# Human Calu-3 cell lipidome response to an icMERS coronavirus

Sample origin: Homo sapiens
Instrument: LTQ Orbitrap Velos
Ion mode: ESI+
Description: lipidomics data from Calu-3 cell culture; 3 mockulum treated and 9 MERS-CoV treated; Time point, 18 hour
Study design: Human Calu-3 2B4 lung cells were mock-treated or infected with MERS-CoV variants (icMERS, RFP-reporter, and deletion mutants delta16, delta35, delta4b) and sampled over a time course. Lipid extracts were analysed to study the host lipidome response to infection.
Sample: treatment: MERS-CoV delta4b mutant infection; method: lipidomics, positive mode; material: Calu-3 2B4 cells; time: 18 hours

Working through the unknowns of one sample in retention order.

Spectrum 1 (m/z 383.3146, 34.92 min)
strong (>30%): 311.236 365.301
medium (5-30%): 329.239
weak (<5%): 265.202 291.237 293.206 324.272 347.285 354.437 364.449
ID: Composition C23H43O4+; not identified further. This scan alone may not settle the call. Some main peaks are unassigned, so the spectrum may be mixed.

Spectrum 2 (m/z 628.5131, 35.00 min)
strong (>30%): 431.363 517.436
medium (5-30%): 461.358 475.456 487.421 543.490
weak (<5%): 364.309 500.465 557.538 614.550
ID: Reads as inorganic or metal-containing ion. This scan alone may not settle the call. Estimated probability 0.77.

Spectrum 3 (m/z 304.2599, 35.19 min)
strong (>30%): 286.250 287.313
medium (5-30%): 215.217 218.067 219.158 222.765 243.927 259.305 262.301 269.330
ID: Ion formula probably C18H35NNaO+. This ion alone may not settle the call. Some main peaks are unassigned, so the spectrum may be mixed.

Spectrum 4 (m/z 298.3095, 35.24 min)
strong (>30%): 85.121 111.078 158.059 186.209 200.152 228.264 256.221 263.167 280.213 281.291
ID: Ion formula probably C19H40NO+.

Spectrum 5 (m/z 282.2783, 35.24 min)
strong (>30%): 282.279 [C18H36NO+ (precursor)]
medium (5-30%): 95.086 [C7H11+] 97.101 [C7H13+] 111.117 [C8H15+] 114.091 [C6H12NO+] 128.107 [C7H14NO+] 247.242 [C18H31+ (loss of H2O + NH3)] 248.246 265.253 [C18H33O+ (loss of NH3)] 266.256
ID: Composition C18H36NO+; not identified further. Estimated probability 0.91.

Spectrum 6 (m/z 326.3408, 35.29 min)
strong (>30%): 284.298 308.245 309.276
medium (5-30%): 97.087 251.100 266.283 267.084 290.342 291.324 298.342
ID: Composition C21H44NO+; not identified further. This scan alone may not settle the call.

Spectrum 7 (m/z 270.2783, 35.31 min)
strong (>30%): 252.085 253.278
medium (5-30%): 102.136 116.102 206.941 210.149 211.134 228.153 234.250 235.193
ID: Ion formula probably C17H36NO+. Some main peaks are unassigned, so the spectrum may be mixed.

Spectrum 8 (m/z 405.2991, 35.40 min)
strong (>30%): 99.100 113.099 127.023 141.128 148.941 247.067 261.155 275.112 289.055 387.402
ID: Ion formula probably C25H41O4+. This scan alone may not settle the call. Some main peaks are unassigned, so the spectrum may be mixed.

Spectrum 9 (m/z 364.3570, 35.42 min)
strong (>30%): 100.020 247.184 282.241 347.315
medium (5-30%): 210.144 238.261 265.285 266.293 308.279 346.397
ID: Ion formula probably C24H46NO+. This scan alone may not settle the call. Some main peaks are unassigned, so the spectrum may be mixed.

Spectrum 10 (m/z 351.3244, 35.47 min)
strong (>30%): 95.085 [C7H11+] 97.101 [C7H13+] 98.060 109.101 [C8H13+] 111.117 [C8H15+] 123.117 [C9H15+] 137.133 [C10H17+] 151.148 [C11H19+] 322.347 333.316 [C23H41O+ (loss of H2O)]
ID: Composition C23H43O2+; not identified further. This scan alone may not settle the call. Estimated probability 0.97.

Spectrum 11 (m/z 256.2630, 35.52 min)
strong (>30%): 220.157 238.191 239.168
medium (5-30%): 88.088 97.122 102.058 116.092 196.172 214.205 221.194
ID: Ion formula probably C16H34NO+. Some main peaks are unassigned, so the spectrum may be mixed.

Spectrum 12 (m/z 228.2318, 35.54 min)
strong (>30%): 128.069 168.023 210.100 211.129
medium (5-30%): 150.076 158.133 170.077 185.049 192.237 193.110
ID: Ion formula probably C14H30NO+. This scan alone may not settle the call. Some main peaks are unassigned, so the spectrum may be mixed.

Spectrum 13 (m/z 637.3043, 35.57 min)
strong (>30%): 525.180 [C25H35O8P2+] 581.243 [C29H43O8P2+ (loss of C4H8)]
medium (5-30%): 337.024 [C11H15O8P2+] 393.087 [C15H23O8P2+] 637.306 [C33H51O8P2+ (precursor)]
weak (<5%): 147.117 239.047 469.117 [C21H27O8P2+]
ID: [M+H]+ of C33H50O8P2; best candidate, uncertain: CC(C)(C)c1ccc(OP2(=O)OCC3(CO2)COP(=O)(Oc2ccc(C(C)(C)C)cc2C(C)(C)C)OC3)c(C(C)(C)C)c1. This scan alone may not settle the call. Estimated probability 0.60.
Candidates for C33H50O8P2 [M+H]+, with the chance of each: CC(C)(C)c1ccc(OP2(=O)OCC3(CO2)COP(=O)(Oc2ccc(C(C)(C)C)cc2C(C)(C)C)OC3)c(C(C)(C)C)c1, p=0.60 | something else, p=0.40

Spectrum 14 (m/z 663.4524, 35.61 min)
strong (>30%): 439.204 [C26H32O4P+] 495.266 [C30H40O4P+] 551.328 [C34H48O4P+]
medium (5-30%): 607.390 [C38H56O4P+ (loss of C4H8)]
weak (<5%): 128.954 184.073 323.304 468.928 522.232 527.306
ID: [M+H]+ of C42H63O4P; probably Tris(2,4-di-tert-butylphenyl)phosphate, CC(C)(C)c1ccc(OP(=O)(Oc2ccc(C(C)(C)C)cc2C(C)(C)C)Oc2ccc(C(C)(C)C)cc2C(C)(C)C)c(C(C)(C)C)c1 or a near isomer. Class: Organic phosphoric acids and derivatives. Estimated probability 0.75.
Candidates for C42H63O4P [M+H]+, with the chance of each: Tris(2,4-di-tert-butylphenyl)phosphate, CC(C)(C)c1ccc(OP(=O)(Oc2ccc(C(C)(C)C)cc2C(C)(C)C)Oc2ccc(C(C)(C)C)cc2C(C)(C)C)c(C(C)(C)C)c1, p=0.40 | tris(3,5-ditert-butylphenyl) phosphate, CC(C)(C)c1cc(OP(=O)(Oc2cc(C(C)(C)C)cc(C(C)(C)C)c2)Oc2cc(C(C)(C)C)cc(C(C)(C)C)c2)cc(C(C)(C)C)c1, p=0.04 | something else, p=0.56

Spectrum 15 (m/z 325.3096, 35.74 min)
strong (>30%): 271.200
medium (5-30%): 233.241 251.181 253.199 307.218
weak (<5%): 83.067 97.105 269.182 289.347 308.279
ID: Composition C21H41O2+; not identified further. This scan alone may not settle the call. Some main peaks are unassigned, so the spectrum may be mixed.

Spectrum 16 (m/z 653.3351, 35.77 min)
strong (>30%): 117.010 245.094 [C11H18O4P+] 353.188 [C19H30O4P+] 383.198 [C20H32O5P+] 391.107 [C16H25O7P2+] 447.170 [C20H33O7P2+] 653.337 [C34H55O8P2+ (precursor)]
medium (5-30%): 323.177 [C18H28O3P+] 401.209 417.159 [C19H31O6P2+]
ID: Ion formula probably C34H55O8P2+. Estimated probability 0.57.

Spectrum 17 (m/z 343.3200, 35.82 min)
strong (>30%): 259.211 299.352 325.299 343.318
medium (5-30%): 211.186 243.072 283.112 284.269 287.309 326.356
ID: Ion formula probably C21H43O3+. This scan alone may not settle the call. Some main peaks are unassigned, so the spectrum may be mixed.

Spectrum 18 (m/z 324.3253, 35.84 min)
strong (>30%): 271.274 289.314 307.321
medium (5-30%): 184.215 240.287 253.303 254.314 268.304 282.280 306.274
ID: Composition C21H42NO+; not identified further. This scan alone may not settle the call. Some main peaks are unassigned, so the spectrum may be mixed.

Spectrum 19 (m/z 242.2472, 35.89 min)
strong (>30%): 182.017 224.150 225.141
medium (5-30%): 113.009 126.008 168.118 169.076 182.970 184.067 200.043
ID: Ion formula probably C15H32NO+. Some main peaks are unassigned, so the spectrum may be mixed.

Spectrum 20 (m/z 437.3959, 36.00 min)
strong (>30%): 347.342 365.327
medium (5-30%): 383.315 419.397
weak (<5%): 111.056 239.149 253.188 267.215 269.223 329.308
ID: Ion formula probably C28H53O3+. This scan alone may not settle the call. Some main peaks are unassigned, so the spectrum may be mixed.

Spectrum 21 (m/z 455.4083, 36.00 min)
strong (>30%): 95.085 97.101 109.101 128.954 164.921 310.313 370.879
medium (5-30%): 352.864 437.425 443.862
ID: Ion formula probably C28H55O4+. This scan alone may not settle the call.

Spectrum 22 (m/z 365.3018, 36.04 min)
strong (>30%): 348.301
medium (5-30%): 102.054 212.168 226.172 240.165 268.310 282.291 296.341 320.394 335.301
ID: Ion formula probably C21H42NaO3+. This ion alone may not settle the call. Estimated probability 0.68.

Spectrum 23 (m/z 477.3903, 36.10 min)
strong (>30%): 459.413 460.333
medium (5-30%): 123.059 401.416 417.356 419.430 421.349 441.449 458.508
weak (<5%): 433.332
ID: Ion formula probably C28H54NaO4+. This ion alone may not settle the call.

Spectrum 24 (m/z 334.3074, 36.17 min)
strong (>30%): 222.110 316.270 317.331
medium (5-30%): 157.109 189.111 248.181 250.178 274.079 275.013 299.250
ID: Ion formula probably C20H41NNaO+. This ion alone may not settle the call. Some main peaks are unassigned, so the spectrum may be mixed.

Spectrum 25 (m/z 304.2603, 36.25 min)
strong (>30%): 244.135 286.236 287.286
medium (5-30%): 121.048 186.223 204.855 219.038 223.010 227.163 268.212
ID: Ion formula probably C18H35NNaO+. This ion alone may not settle the call. Some main peaks are unassigned, so the spectrum may be mixed.

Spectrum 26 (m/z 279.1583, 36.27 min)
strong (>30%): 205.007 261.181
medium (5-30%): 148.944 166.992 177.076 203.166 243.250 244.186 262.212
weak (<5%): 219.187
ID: Composition C16H23O4+; not identified further. This scan alone may not settle the call. Some main peaks are unassigned, so the spectrum may be mixed.

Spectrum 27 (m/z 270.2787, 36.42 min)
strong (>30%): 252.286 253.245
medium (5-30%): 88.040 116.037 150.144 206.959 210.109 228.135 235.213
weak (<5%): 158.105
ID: Ion formula probably C17H36NO+. This scan alone may not settle the call. Some main peaks are unassigned, so the spectrum may be mixed.

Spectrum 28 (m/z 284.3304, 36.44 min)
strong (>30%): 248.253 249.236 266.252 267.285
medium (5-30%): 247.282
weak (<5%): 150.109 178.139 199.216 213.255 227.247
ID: Ion formula probably C19H42N+. Some main peaks are unassigned, so the spectrum may be mixed.

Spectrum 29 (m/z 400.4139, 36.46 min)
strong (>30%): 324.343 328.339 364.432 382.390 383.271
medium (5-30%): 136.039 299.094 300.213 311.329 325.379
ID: Ion formula probably C25H54NO2+. Some main peaks are unassigned, so the spectrum may be mixed.

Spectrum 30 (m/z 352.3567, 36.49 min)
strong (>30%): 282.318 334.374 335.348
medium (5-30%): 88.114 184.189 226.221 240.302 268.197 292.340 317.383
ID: No confident match or formula.

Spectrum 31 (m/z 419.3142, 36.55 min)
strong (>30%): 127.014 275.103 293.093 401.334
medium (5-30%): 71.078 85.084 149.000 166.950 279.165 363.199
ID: Composition C26H43O4+; not identified further. This scan alone may not settle the call. Some main peaks are unassigned, so the spectrum may be mixed.

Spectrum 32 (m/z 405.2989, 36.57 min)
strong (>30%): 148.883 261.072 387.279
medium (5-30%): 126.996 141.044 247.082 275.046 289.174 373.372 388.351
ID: Ion formula probably C25H41O4+. This scan alone may not settle the call. Some main peaks are unassigned, so the spectrum may be mixed.

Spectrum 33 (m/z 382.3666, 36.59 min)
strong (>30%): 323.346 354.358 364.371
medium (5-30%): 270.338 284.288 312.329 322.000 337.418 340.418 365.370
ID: Composition C24H48NO2+; not identified further. This scan alone may not settle the call. Some main peaks are unassigned, so the spectrum may be mixed.

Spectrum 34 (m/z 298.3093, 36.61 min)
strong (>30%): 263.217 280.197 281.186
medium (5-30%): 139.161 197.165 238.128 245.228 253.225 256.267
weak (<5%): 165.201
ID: Ion formula probably C19H40NO+. Some main peaks are unassigned, so the spectrum may be mixed.
